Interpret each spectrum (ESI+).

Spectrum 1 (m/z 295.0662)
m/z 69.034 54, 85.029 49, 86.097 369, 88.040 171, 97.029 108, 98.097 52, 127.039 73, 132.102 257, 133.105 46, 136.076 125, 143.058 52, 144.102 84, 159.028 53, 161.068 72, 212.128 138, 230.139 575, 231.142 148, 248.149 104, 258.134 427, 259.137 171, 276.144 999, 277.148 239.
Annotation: Fragments with one fitting formula: 127.039 C6H7O3+, 97.029 C5H5O2+, 88.040 C3H6NO2+, 86.097 C5H12N+, 69.034 C4H5O+. RT = 20 s

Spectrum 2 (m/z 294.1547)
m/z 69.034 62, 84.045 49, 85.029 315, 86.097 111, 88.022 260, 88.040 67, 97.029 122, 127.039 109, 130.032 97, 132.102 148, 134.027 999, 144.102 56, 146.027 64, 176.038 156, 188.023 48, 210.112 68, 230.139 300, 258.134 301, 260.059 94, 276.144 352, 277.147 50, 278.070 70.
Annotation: Best ion formula, uncertain: C12H24NO7+. RT = 24 s

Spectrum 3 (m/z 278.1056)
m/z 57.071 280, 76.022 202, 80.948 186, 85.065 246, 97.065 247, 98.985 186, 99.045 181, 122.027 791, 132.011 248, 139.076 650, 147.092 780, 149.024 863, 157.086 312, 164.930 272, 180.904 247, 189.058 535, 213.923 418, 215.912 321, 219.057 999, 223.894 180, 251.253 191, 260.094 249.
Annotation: C11H20NO5S+; most likely C11H19NO5S as [M+H]+. No structure assigned. A better scan would help confirm this. RT = 134 s.
Peak assignments: m/z 57.071 C4H9+ | m/z 76.022 C2H6NS+ | m/z 85.065 C5H9O+ loss of C6H11NO4S | m/z 97.065 C6H9O+ loss of C5H11NO4S | m/z 99.045 C5H7O2+ loss of C6H13NO3S | m/z 122.027 C3H8NO2S+ loss of C8H12O3 | m/z 132.011 C4H6NO2S+ loss of C7H14O3 | m/z 139.076 C8H11O2+ loss of C3H9NO3S | m/z 149.024 C8H5O3+ loss of C3H15NO2S | m/z 157.086 C8H13O3+ loss of C3H7NO2S | m/z 189.058 C8H13O3S+ loss of C3H7NO2

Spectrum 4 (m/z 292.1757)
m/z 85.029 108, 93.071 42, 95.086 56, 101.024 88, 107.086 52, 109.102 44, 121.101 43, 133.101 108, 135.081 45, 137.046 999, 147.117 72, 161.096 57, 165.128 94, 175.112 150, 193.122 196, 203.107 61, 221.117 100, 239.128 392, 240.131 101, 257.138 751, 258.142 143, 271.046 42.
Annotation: Best ion formula, uncertain: C13H26NO6+. RT = 181 s.
Peak assignments: m/z 85.029 C4H5O2+ | m/z 93.071 C7H9+ loss of C6H17NO6 | m/z 95.086 C7H11+ loss of C6H15NO6 | m/z 101.024 C4H5O3+ loss of C9H21NO3 | m/z 107.086 C8H11+ loss of C5H15NO6 | m/z 109.102 C8H13+ loss of C5H13NO6 | m/z 121.101 C9H13+ loss of C4H13NO6 | m/z 133.101 C10H13+ loss of C3H13NO6 | m/z 135.081 C9H11O+ loss of C4H15NO5 | m/z 137.046 C4H9O5+ loss of C9H17NO | m/z 147.117 C11H15+ loss of C2H11NO6 | m/z 161.096 C11H13O+ loss of C2H13NO5 | m/z 165.128 C11H17O+ loss of C2H9NO5 | m/z 175.112 C12H15O+ loss of CH11NO5 | m/z 193.122 C12H17O2+ loss of CH9NO4 | m/z 203.107 C13H15O2+ loss of H11NO4 | m/z 221.117 C13H17O3+ loss of H9NO3 | m/z 239.128 C13H19O4+ loss of 2 H2O + NH3 | m/z 257.138 C13H21O5+ loss of H2O + NH3

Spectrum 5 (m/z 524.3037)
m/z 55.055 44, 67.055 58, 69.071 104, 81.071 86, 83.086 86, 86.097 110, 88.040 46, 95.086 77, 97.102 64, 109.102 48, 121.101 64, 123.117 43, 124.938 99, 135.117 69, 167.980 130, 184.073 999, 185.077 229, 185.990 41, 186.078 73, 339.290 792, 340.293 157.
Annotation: Fragments with one fitting formula: 135.117 C10H15+, 121.101 C9H13+, 97.102 C7H13+, 95.086 C7H11+, 86.097 C5H12N+, 83.086 C6H11+, 81.071 C6H9+. RT = 318 s

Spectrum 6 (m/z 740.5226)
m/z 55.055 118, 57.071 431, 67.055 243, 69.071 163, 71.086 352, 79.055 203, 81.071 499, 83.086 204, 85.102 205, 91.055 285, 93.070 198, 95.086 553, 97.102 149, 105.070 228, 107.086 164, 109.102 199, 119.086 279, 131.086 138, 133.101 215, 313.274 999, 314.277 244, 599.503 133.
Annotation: Ion formula C41H75NO8P+; adduct and structure open. Class: Glycerophospholipids. RT = 497 s.
Peak assignments: m/z 55.055 C4H7+ | m/z 57.071 C4H9+ | m/z 67.055 C5H7+ | m/z 69.071 C5H9+ | m/z 71.086 C5H11+ | m/z 79.055 C6H7+ | m/z 81.071 C6H9+ | m/z 83.086 C6H11+ | m/z 85.102 C6H13+ | m/z 91.055 C7H7+ | m/z 93.070 C7H9+ | m/z 95.086 C7H11+ | m/z 97.102 C7H13+ | m/z 105.070 C8H9+ | m/z 107.086 C8H11+ | m/z 109.102 C8H13+ | m/z 119.086 C9H11+ | m/z 131.086 C10H11+ | m/z 133.101 C10H13+

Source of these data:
Source: Homo sapiens
Acquired on: Q Exactive
Study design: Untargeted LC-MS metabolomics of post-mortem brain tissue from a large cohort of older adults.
Material: brain tissue
Data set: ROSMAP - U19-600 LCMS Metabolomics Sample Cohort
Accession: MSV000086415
